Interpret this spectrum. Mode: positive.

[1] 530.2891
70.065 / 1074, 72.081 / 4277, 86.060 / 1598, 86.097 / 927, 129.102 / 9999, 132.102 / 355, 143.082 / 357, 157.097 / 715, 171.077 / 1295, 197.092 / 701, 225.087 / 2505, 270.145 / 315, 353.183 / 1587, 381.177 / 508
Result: Fragments with one fitting formula: 171.077 C7H11N2O3+, 157.097 C7H13N2O2+, 129.102 C6H13N2O+, 86.097 C5H12N+, 86.060 C4H8NO+, 72.081 C4H10N+, 70.065 C4H8N+. Tentative formulas, best first: C25H44N3O7S+, score 0.09. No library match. It comes off at 3.1 min.

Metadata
Source: Bacteroides thetaiotaomicron
Instrument: Q Exactive
Preparation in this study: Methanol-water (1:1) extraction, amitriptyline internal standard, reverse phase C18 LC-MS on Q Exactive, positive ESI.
Run details: method: C18 reverse phase, positive ESI, Q Exactive; time: 6 h; material: culture supernatant; treatment: IQ; medium: diluted BHI; extract: methanol-water (1:1); strain: VPI-5482; setting: anaerobic; dose: 100 uL
Study: Bacteroides thetaiotaomicron
